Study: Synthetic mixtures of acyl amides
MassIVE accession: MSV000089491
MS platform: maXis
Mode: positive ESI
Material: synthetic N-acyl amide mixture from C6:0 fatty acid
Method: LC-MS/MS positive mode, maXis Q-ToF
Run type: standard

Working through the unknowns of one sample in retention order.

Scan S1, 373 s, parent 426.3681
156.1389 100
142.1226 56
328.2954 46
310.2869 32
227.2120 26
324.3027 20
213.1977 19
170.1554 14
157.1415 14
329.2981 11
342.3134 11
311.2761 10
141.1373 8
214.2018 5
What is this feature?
Small ions: 156.1389 C9H18NO+, 142.1226 C8H16NO+. No confident formula. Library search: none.

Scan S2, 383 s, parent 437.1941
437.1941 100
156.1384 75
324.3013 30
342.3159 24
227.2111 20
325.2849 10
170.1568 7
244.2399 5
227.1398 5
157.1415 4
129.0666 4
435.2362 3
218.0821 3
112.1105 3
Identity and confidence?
Composition C24H30NaO6+; not identified further. This ion alone may not settle the call. Much of the strong signal is not assigned to this ion.

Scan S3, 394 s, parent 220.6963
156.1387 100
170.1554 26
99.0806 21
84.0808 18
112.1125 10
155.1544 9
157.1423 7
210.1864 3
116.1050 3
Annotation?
No confident formula. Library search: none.

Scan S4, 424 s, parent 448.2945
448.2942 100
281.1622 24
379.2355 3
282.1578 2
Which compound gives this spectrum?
C26H39N3NaO2+; most likely C26H39N3O2 as [M+Na]+. No structure assigned. Likely class: Carboxylic acids and derivatives. Confidence 0.71.
Annotated peaks: 448.2942: C26H39N3NaO2+ precursor; 379.2355: C22H32N2NaO2+ (C4H7N lost); 282.1578: C15H21N3NaO+ (C11H18O lost); 281.1622: C16H22N2NaO+ (C10H17NO lost)

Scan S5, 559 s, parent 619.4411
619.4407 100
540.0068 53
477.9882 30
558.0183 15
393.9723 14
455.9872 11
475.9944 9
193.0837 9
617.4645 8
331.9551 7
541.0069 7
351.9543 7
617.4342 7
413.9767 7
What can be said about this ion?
No confident formula. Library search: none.

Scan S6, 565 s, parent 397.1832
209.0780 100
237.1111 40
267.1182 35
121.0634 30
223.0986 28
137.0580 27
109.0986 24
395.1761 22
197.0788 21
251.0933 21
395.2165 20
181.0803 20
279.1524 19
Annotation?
Ion formula probably C18H30NaO8+. The call may need more than this one scan. Confidence 0.58.
Annotated peaks: 237.1111: C13H17O4+ (C5H13NaO4 lost); 209.0780: C9H14NaO4+ (C9H16O4 lost); 197.0788: C8H14NaO4+; 137.0580: C6H10NaO2+

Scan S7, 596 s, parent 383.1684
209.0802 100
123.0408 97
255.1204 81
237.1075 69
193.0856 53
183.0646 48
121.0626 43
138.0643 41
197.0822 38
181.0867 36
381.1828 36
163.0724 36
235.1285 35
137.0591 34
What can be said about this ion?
C17H28NaO8+; most likely C17H28O8 as [M+Na]+. No structure assigned. Confidence 0.85.
Annotated peaks: 255.1204: C11H20NaO5+ (C6H8O3 lost); 209.0802: C11H13O4+ (C6H15NaO4 lost); 193.0856: C11H13O3+ (C6H15NaO5 lost); 183.0646: C9H11O4+; 181.0867: C10H13O3+; 163.0724: C8H12NaO2+; 137.0591: C8H9O2+; 123.0408: C5H8NaO2+; 121.0626: C6H10NaO+

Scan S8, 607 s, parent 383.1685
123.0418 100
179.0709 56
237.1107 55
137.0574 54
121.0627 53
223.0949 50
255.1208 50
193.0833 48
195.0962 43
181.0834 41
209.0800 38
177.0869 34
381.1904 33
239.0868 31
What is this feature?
C17H28NaO8+; most likely C17H28O8 as [M+Na]+. No structure assigned. A better scan would help confirm this. Confidence 0.79.
Annotated peaks: 255.1208: C11H20NaO5+ (C6H8O3 lost); 237.1107: C11H18NaO4+ (C6H10O4 lost); 223.0949: C10H16NaO4+ (C7H12O4 lost); 209.0800: C11H13O4+ (C6H15NaO4 lost); 193.0833: C9H14NaO3+ (C8H14O5 lost); 181.0834: C8H14NaO3+; 179.0709: C10H11O3+; 137.0574: C6H10NaO2+; 123.0418: C5H8NaO2+; 121.0627: C6H10NaO+
